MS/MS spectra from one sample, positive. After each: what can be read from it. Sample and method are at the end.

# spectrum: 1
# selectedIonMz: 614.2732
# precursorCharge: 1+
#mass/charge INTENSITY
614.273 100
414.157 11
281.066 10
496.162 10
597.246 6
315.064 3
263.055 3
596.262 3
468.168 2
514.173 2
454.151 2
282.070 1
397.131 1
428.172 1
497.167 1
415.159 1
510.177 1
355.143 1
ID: Losses from the precursor: NH3 to 597.246, H2O to 596.262. Formula candidates: C31H40N3O10+ (score 0.09, explains 96%). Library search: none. Retention 1.7 min.

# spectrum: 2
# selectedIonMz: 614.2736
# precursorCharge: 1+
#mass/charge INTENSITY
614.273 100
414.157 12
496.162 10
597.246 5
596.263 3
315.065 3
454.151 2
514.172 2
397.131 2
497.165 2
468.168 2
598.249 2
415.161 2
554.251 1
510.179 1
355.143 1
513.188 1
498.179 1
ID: Losses from the precursor: NH3 to 597.246, H2O to 596.263, C2H4O2 to 554.251. Formula candidates: C31H40N3O10+ (score 0.09, explains 92%). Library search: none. Retention 1.8 min.

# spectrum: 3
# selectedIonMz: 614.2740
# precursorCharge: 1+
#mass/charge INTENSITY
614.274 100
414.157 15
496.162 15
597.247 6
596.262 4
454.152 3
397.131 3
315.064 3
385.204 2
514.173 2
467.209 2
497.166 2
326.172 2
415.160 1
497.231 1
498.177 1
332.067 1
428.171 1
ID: Losses from the precursor: NH3 to 597.247, H2O to 596.262. No formula scored well. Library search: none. Retention 1.9 min.

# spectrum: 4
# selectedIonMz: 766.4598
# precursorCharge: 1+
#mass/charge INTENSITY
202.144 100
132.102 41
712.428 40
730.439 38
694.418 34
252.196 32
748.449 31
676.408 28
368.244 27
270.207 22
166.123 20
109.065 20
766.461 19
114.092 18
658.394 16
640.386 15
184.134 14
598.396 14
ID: Losses from the precursor: H2O to 748.449, 2 H2O to 730.439, 3 H2O to 712.428. Fragments with one fitting formula: 166.123 C10H16NO+, 132.102 C6H14NO2+, 114.092 C6H12NO+, 109.065 C7H9O+. No formula scored well. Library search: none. Retention 2.0 min.

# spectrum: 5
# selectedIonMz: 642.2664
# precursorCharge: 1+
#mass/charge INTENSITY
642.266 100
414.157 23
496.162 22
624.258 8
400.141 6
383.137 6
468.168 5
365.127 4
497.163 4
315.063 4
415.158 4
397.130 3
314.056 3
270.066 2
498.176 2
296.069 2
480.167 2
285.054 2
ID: Losses from the precursor: H2O to 624.258. Formula candidates: C32H40N3O11+ (score 0.20, explains 95%). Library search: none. Retention 2.0 min.

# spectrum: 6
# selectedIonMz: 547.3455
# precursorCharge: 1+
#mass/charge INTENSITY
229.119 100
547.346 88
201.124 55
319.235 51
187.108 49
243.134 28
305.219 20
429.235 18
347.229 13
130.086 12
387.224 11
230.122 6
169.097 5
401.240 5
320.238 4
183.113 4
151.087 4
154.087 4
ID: Tentatively CC(=O)N(O)CCCCCNC(=O)CCC(=O)N(O)CCCCCNC(=O)CCC(=O)N(O)CCCCN or a related isomer (C24H46N6O8, [M+H]+). Class: Fatty Acyls. Estimated probability 0.51. Retention 2.1 min.
Peaks: 130.086: C6H12NO2+ | 169.097: C8H13N2O2+ | 183.113: C9H15N2O2+ | 187.108: C8H15N2O3+ | 201.124: C9H17N2O3+ | 305.219: C13H29N4O4+ | 319.235: C14H31N4O4+ | 347.229: C15H31N4O5+ | 387.224: C17H31N4O6+ | 401.240: C18H33N4O6+ | 429.235: C19H33N4O7+ | 547.346: C24H47N6O8+ (precursor)
Structure candidates for C24H46N6O8 [M+H]+, most likely first: CC(=O)N(O)CCCCN=C(O)CCC(=O)N(O)CCCCCN=C(O)CCC(=O)N(O)CCCCCN (9%) | NCCCCCN(O)C(=O)CCC(=O)NCCCCCN(O)C(=O)CCC(=O)NCCCCCN(O)C=O (6%) | CC(=O)N(O)CCCCCNC(=O)CCC(=O)N(O)CCCCCNC(=O)CCC(=O)N(O)CCCCN (3%) | other (82%)

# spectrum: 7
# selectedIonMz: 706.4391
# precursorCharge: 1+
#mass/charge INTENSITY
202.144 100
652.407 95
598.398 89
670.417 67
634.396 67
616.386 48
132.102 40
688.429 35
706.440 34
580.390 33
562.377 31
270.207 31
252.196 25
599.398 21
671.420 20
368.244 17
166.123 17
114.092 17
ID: Losses from the precursor: H2O to 688.429, 2 H2O to 670.417, 3 H2O to 652.407. Formula candidates: C35H64NO13+ (score 0.74, explains 91%). If C35H64NO13+: main product ions: 688.429 C35H62NO12+, 670.417 C35H60NO11+, 652.407 C35H58NO10+, 634.396 C35H56NO9+, 616.386 C35H54NO8+, 599.398 C29H59O12+, 598.398 C32H56NO9+, 368.244 C20H34NO5+, 270.207 C15H28NO3+, 252.196 C15H26NO2+, 202.144 C10H20NO3+, 166.123 C10H16NO+, 132.102 C6H14NO2+, 114.092 C6H12NO+. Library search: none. Retention 2.1 min.

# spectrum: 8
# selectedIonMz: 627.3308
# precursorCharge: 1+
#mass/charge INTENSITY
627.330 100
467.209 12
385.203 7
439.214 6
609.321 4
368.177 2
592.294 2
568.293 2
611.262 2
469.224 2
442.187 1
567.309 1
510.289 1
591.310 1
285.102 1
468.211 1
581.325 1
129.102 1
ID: Losses from the precursor: H2O to 609.321, H2O + NH3 to 592.294, C2H4O2 to 567.309. Formula candidates: C31H51N2O9S+ (score 0.35, explains 89%). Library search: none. Retention 2.1 min.

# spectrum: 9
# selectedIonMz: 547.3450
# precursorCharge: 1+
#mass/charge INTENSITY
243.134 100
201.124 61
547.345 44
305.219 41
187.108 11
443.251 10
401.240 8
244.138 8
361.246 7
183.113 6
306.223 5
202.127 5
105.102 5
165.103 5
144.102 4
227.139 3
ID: Tentatively CC(=O)N(O)CCCCCNC(=O)CCC(=O)N(O)CCCCCNC(=O)CCC(=O)N(O)CCCCN (C24H46N6O8, [M+H]+). Class: Fatty Acyls. Estimated probability 0.52. Retention 2.2 min.
Peaks: 105.102: C4H13N2O+ | 144.102: C7H14NO2+ | 165.103: C9H13N2O+ | 183.113: C9H15N2O2+ | 187.108: C8H15N2O3+ | 201.124: C9H17N2O3+ | 305.219: C13H29N4O4+ | 361.246: C16H33N4O5+ | 401.240: C18H33N4O6+ | 443.251: C20H35N4O7+ | 547.345: C24H47N6O8+ (precursor)
Structure candidates for C24H46N6O8 [M+H]+, most likely first: CC(=O)N(O)CCCCCNC(=O)CCC(=O)N(O)CCCCCNC(=O)CCC(=O)N(O)CCCCN (52%) | other (48%)

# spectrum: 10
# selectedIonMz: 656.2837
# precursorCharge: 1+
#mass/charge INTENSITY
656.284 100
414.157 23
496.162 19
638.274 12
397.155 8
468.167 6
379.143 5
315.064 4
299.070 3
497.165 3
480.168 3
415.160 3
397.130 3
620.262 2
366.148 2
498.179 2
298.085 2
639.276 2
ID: Losses from the precursor: H2O to 638.274, 2 H2O to 620.262. No formula scored well. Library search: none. Retention 2.3 min.

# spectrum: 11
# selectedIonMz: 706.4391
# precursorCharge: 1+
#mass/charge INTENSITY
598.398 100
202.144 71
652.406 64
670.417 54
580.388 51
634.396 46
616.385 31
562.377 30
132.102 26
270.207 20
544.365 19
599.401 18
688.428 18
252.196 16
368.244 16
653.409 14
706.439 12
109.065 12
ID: Losses from the precursor: H2O to 688.428, 2 H2O to 670.417, 3 H2O to 652.406. Formula candidates: C35H64NO13+ (score 0.74, explains 93%). If C35H64NO13+: assigned ions: 688.428 C35H62NO12+, 670.417 C35H60NO11+, 652.406 C35H58NO10+, 634.396 C35H56NO9+, 616.385 C35H54NO8+, 598.398 C32H56NO9+, 562.377 C32H52NO7+, 544.365 C32H50NO6+, 368.244 C20H34NO5+, 270.207 C15H28NO3+, 252.196 C15H26NO2+, 202.144 C10H20NO3+, 132.102 C6H14NO2+, 109.065 C7H9O+. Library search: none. Retention 2.4 min.

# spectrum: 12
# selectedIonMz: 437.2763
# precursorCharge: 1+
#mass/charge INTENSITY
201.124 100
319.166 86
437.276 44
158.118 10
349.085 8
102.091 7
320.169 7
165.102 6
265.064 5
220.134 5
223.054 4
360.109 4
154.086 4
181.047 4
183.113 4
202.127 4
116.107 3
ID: Likely legonoxamine D, NCCCCCN(O)C(=O)CCC(=O)NCCCCCN(O)C(=O)Cc1ccccc1 (C22H36N4O5, [M+H]+). Class: Benzene and substituted derivatives. Estimated probability 0.85. Retention 2.8 min.
Peaks: 102.091: C5H12NO+ | 158.118: C8H16NO2+ | 165.102: C9H13N2O+ | 201.124: C9H17N2O3+ (*C(=O)CCC(=O)N(O)CCCCCN) | 220.134: C13H18NO2+ (*CCCCCN(O)C(=O)Cc1ccccc1) | 319.166: C17H23N2O4+ (*C(=O)CCC(=O)NCCCCCN(O)C(=O)Cc1ccccc1) | 437.276: C22H37N4O5+ (precursor)
Structure candidates for C22H36N4O5 [M+H]+, most likely first: legonoxamine D, NCCCCCN(O)C(=O)CCC(=O)NCCCCCN(O)C(=O)Cc1ccccc1 (85%) | other (15%)

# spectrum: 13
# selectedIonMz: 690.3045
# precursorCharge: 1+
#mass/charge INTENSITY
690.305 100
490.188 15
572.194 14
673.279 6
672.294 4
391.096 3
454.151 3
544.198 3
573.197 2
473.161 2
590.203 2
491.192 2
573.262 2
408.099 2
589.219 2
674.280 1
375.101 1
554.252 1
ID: Losses from the precursor: NH3 to 673.279, H2O to 672.294. Formula candidates: C40H45NNaO8+ (score 0.45, explains 92%); C37H44N3O10+ (score 0.37, explains 92%). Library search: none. Retention 2.9 min.

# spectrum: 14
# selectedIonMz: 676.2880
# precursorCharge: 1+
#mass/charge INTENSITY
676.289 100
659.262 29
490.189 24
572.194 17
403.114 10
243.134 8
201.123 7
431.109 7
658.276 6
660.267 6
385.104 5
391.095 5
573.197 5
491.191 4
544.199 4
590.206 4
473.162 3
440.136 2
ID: Losses from the precursor: NH3 to 659.262, H2O to 658.276. Formula candidates: C36H42N3O10+ (score 0.33, explains 93%). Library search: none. Retention 2.9 min.

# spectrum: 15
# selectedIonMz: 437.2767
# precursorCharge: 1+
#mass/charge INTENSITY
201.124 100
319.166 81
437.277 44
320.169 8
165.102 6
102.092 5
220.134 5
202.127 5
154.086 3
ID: Likely legonoxamine D, NCCCCCN(O)C(=O)CCC(=O)NCCCCCN(O)C(=O)Cc1ccccc1 (C22H36N4O5, [M+H]+). Class: Benzene and substituted derivatives. Estimated probability 0.86. Retention 3.0 min.
Peaks: 102.092: C5H12NO+ | 165.102: C9H13N2O+ | 201.124: C9H17N2O3+ (*C(=O)CCC(=O)N(O)CCCCCN) | 220.134: C13H18NO2+ (*CCCCCN(O)C(=O)Cc1ccccc1) | 319.166: C17H23N2O4+ (*C(=O)CCC(=O)NCCCCCN(O)C(=O)Cc1ccccc1) | 437.277: C22H37N4O5+ (precursor)
Structure candidates for C22H36N4O5 [M+H]+, most likely first: legonoxamine D, NCCCCCN(O)C(=O)CCC(=O)NCCCCCN(O)C(=O)Cc1ccccc1 (86%) | other (14%)

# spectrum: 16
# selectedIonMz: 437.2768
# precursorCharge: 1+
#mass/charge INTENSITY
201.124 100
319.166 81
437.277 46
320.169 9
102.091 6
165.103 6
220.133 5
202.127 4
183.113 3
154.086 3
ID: Likely legonoxamine D, NCCCCCN(O)C(=O)CCC(=O)NCCCCCN(O)C(=O)Cc1ccccc1 (C22H36N4O5, [M+H]+). Class: Benzene and substituted derivatives. Estimated probability 0.86. Retention 3.1 min.
Peaks: 102.091: C5H12NO+ | 165.103: C9H13N2O+ | 201.124: C9H17N2O3+ (*C(=O)CCC(=O)N(O)CCCCCN) | 220.133: C13H18NO2+ (*CCCCCN(O)C(=O)Cc1ccccc1) | 319.166: C17H23N2O4+ (*C(=O)CCC(=O)NCCCCCN(O)C(=O)Cc1ccccc1) | 437.277: C22H37N4O5+ (precursor)
Structure candidates for C22H36N4O5 [M+H]+, most likely first: legonoxamine D, NCCCCCN(O)C(=O)CCC(=O)NCCCCCN(O)C(=O)Cc1ccccc1 (86%) | other (14%)

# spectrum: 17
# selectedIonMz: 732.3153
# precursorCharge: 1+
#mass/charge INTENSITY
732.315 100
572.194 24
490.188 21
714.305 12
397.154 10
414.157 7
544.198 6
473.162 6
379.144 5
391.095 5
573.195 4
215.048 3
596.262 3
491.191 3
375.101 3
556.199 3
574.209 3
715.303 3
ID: Losses from the precursor: H2O to 714.305. Formula candidates: C44H46NO9+ (score 0.55, explains 92%). The first would be C44H45NO9 as [M+H]+. If C44H46NO9+: fragment formulas: 714.305 C44H44NO8+, 596.262 C36H38NO7+, 574.209 C32H32NO9+, 572.194 C32H30NO9+, 556.199 C32H30NO8+, 544.198 C31H30NO8+, 490.188 C28H28NO7+, 414.157 C22H24NO7+, 391.095 C26H15O4+, 375.101 C26H15O3+. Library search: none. Retention 3.6 min.

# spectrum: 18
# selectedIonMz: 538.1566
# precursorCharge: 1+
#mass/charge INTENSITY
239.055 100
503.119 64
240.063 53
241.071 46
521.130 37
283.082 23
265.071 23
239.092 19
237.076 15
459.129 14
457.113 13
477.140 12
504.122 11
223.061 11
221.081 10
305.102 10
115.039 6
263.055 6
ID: C24H28NO13+; most likely C24H24O13 as [M+NH4]+. No structure assigned. Estimated probability 0.85. Retention 3.7 min.
Peaks: 115.039: C5H7O3+ | 221.081: C12H13O4+ | 223.061: C11H11O5+ | 237.076: C12H13O5+ | 239.055: C11H11O6+ | 239.092: C12H15O5+ | 240.063: C11H12O6+• | 241.071: C11H13O6+ | 263.055: C13H11O6+ | 265.071: C13H13O6+ | 283.082: C13H15O7+ | 305.102: C16H17O6+ | 457.113: C23H21O10+ | 459.129: C23H23O10+ | 477.140: C23H25O11+ | 503.119: C24H23O12+ | 521.130: C24H25O13+

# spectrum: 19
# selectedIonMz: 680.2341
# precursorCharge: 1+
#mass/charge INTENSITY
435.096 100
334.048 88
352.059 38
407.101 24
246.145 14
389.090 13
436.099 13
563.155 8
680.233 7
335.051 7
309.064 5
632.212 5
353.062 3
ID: No formula scored well. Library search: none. Retention 3.7 min.

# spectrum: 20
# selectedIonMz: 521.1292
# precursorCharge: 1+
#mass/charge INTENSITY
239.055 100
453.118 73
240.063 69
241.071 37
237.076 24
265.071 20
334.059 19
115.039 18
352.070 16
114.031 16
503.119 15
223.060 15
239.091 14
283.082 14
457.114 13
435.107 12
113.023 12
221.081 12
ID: C24H25O13+; most likely C24H24O13 as [M+H]+. No structure assigned. Estimated probability 0.79. Retention 3.8 min.
Peaks: 113.023: C5H5O3+ | 115.039: C5H7O3+ | 221.081: C12H13O4+ | 223.060: C11H11O5+ | 237.076: C12H13O5+ | 239.055: C11H11O6+ | 239.091: C12H15O5+ | 240.063: C11H12O6+• | 241.071: C11H13O6+ | 265.071: C13H13O6+ | 283.082: C13H15O7+ | 457.114: C23H21O10+ | 503.119: C24H23O12+

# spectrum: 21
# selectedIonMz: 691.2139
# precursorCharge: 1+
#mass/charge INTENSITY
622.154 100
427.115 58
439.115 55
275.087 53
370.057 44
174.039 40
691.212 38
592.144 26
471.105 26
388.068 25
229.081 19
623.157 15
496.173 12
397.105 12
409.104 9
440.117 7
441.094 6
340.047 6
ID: Formula candidates: C35H35N2O13+ (score 0.09, explains 100%). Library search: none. Retention 4.0 min.

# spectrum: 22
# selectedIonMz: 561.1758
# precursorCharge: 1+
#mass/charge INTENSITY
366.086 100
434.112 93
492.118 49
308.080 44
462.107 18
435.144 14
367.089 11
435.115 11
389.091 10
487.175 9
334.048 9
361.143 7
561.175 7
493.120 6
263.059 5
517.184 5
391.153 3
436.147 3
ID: No formula scored well. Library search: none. Retention 4.1 min.

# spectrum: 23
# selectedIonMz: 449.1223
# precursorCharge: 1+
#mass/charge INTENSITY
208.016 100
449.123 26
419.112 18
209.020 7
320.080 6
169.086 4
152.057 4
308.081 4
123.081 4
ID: Losses from the precursor: CH2O to 419.112. Formula candidates: C17H25N2O10S+ (score 0.12, explains 86%). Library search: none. Retention 4.1 min.

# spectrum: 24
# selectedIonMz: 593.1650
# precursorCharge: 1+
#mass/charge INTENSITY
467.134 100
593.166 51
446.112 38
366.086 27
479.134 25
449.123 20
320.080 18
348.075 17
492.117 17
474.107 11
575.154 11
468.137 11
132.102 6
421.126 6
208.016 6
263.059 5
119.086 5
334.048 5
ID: Losses from the precursor: H2O to 575.154. Fragments with one fitting formula: 132.102 C6H14NO2+, 119.086 C9H11+. Formula candidates: C23H33N2O14S+ (score 0.16, explains 100%). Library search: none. Retention 4.2 min.

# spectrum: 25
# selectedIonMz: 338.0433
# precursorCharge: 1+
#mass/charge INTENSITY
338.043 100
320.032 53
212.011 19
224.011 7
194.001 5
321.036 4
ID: Losses from the precursor: H2O to 320.032. Formula candidates: C9H18NNaO7PS+ (score 0.36, explains 91%); C13H12N3O6S+ (score 0.25, explains 91%); C14H13NO7P+ (score 0.18, explains 88%). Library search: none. Retention 4.2 min.

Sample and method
Source: Streptomyces sp.
MS platform: Q Exactive
Study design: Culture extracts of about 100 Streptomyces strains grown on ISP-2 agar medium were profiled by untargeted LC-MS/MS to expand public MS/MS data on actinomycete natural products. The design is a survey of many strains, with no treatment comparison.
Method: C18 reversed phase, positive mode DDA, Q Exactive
Extract: methanol
Medium: ISP-2 agar
Time: 14 days
Material: culture extract
Project: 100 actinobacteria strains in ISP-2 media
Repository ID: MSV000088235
